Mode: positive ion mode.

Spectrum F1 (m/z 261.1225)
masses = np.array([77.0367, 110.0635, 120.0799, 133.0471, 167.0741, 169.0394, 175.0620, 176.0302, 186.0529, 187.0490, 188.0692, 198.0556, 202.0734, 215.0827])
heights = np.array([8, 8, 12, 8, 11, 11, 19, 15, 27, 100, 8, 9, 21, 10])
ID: Ion C14H17N2O3+, likely [M+H]+ of C14H16N2O3; structure open. A better scan would help confirm this. (p = 0.76). Retention 187 s.

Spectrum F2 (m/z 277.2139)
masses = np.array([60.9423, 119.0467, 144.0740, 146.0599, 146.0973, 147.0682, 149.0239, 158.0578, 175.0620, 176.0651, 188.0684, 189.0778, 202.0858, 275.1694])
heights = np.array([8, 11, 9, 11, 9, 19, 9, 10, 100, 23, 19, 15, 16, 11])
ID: Unknown. Retention 501 s.

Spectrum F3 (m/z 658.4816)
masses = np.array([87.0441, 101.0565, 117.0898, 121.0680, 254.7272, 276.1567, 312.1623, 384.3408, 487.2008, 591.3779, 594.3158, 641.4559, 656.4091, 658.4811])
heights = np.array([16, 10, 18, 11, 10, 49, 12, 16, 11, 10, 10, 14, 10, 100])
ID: Mass differences fit NH3 to 641.4559. By mass alone: 87.0441 C4H7O2+. Retention 576 s.

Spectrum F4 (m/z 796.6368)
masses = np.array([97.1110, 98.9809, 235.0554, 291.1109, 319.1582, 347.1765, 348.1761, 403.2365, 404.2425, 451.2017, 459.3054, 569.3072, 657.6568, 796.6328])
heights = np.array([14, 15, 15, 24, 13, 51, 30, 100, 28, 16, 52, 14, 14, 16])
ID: No annotation. Retention 594 s.

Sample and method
Species named by the depositors: Homo sapiens
Instrument: maXis
Preparation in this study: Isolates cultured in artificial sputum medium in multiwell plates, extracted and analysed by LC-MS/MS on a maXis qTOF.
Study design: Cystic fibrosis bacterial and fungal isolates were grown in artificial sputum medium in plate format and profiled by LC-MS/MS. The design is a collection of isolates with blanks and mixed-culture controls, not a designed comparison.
Material: culture
Medium: artificial sputum medium
Project: CF Strains ASM Media
Tags: Cystic Fibrosis, isolates, pathogen
